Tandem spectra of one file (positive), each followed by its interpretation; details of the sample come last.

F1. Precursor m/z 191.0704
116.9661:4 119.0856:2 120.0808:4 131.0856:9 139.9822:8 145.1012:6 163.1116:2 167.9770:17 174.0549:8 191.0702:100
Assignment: By mass alone: 131.0856 C10H11+, 119.0856 C9H11+. Formula: undetermined. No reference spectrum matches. RT 2.2 min.

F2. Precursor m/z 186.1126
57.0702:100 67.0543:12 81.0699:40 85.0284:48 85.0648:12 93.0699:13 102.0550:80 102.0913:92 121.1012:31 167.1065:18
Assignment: C9H16NO3+; most likely C9H15NO3 as [M+H]+. No structure assigned. Confidence 0.83. RT 2.2 min.
Peak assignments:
- 57.0702: C4H9+
- 67.0543: C5H7+
- 81.0699: C6H9+
- 85.0284: C4H5O2+
- 85.0648: C5H9O+
- 93.0699: C7H9+
- 102.0550: C4H8NO2+
- 102.0913: C5H12NO+
Possible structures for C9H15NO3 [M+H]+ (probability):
- CC(=O)CC(=O)NC(=O)CC(C)C (in silico), p=0.07
- 2-methyl-N-(3-oxobutanoyl)butanamide, CCC(C)C(=O)NC(=O)CC(C)=O, p=0.06
- N-(3-oxobutanoyl)pentanamide, CCCCC(=O)NC(=O)CC(C)=O, p=0.04
- not listed, p=0.83

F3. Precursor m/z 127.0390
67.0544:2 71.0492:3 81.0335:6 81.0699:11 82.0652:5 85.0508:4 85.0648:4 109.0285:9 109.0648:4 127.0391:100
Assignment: The ion is C6H7O3+. RT 2.1 min.

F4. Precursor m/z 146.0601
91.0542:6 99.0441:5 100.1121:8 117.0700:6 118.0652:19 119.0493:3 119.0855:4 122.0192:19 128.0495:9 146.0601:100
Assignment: Best ion formula, uncertain: C9H8NO+. RT 2.1 min.

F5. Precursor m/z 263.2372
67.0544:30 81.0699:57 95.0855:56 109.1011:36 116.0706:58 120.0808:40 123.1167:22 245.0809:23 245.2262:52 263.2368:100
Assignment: Mass differences fit H2O to 245.2262. By mass alone: 123.1167 C9H15+, 109.1011 C8H13+, 95.0855 C7H11+, 81.0699 C6H9+, 67.0544 C5H7+. Formula: undetermined. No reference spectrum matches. RT 2.2 min.

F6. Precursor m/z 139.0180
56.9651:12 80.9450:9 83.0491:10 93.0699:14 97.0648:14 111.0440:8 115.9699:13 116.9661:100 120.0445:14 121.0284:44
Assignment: Formula: undetermined. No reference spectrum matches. RT 2.3 min.

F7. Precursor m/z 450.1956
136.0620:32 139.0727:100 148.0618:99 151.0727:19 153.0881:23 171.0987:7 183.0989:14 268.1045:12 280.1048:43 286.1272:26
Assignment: By mass alone: 148.0618 C6H6N5+, 136.0620 C5H6N5+. Possible markers: 136.0620 (protonated adenine). Formula: undetermined. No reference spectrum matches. RT 2.1 min.

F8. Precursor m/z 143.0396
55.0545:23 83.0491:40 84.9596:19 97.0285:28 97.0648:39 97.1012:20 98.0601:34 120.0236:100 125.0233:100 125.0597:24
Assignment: By mass alone: 98.0601 C5H8NO+, 97.0648 C6H9O+, 83.0491 C5H7O+. Formula: undetermined. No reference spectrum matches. RT 2.2 min.

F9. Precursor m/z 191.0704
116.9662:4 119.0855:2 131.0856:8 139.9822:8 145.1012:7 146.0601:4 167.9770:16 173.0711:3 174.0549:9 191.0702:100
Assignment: The ion is C11H11O3+. A better scan would help confirm this. RT 2.3 min.

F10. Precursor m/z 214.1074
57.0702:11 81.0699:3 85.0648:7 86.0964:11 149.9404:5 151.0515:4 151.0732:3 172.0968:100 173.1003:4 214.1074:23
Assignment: C10H16NO4+; most likely C10H15NO4 as [M+H]+. No structure assigned. Confidence 0.77. RT 2.2 min.
Peak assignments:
- 57.0702: C4H9+
- 85.0648: C5H9O+
- 86.0964: C5H12N+
- 172.0968: C8H14NO3+
- 214.1074: C10H16NO4+ (precursor)

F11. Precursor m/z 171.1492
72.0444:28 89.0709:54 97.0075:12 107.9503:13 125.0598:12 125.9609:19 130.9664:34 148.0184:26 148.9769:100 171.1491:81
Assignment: Best ion formula, uncertain: C9H19N2O+. Some main peaks are unassigned, so the spectrum may be mixed. RT 2.2 min.

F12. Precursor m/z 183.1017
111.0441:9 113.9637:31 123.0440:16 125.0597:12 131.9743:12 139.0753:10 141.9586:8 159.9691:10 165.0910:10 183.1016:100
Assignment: C10H15O3+; most likely C10H14O3 as [M+H]+. No structure assigned. Confidence 0.80. RT 2.2 min.
Peak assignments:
- 111.0441: C6H7O2+
- 123.0440: C7H7O2+
- 125.0597: C7H9O2+
- 139.0753: C8H11O2+
- 165.0910: C10H13O2+
- 183.1016: C10H15O3+ (precursor)
Possible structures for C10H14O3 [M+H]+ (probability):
- Ramulosin, CC1CC2CCCC(O)=C2C(=O)O1, p=0.10
- not listed, p=0.90

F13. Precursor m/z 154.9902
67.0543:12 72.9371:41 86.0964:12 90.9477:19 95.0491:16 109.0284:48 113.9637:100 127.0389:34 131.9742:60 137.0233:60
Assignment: Probably not a sample metabolite as such: iron adduct ion, FeC4H7N2O+. Confidence 0.93. RT 2.3 min.

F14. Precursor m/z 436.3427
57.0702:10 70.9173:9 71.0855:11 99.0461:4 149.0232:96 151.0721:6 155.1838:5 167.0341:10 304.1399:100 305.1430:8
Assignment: The ion is C26H46NO4+. A better scan would help confirm this. Confidence 0.96. RT 2.2 min.
Peak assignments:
- 57.0702: C4H9+
- 71.0855: C5H11+
- 149.0232: C8H5O3+
- 167.0341: C8H7O4+
Possible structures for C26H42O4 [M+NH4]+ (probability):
- Diisononyl phthalate, CC(C)CCCCCCOC(=O)c1ccccc1C(=O)OCCCCCCC(C)C, p=0.23
- Dinonyl phthalate, CCCCCCCCCOC(=O)c1ccccc1C(=O)OCCCCCCCCC, p=0.05
- Octyl decyl phthalate, CCCCCCCCCCOC(=O)c1ccccc1C(=O)OCCCCCCCC, p=0.03
- not listed, p=0.69

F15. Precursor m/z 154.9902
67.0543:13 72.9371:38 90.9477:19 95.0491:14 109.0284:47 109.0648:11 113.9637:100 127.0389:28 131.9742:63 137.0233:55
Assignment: Probably not a sample metabolite as such: iron adduct ion, FeC4H7N2O+. Confidence 0.93. RT 2.1 min.

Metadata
Source: Alternaria
Acquired on: Q Exactive
Study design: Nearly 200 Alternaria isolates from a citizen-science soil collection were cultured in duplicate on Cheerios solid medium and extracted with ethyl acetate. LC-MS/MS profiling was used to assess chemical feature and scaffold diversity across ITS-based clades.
Extract: ethyl acetate
Time: 3 weeks
Method: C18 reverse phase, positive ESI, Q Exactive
Material: fungal culture extract
Data set: Chemical and Genetic Fungal Diversity
Accession: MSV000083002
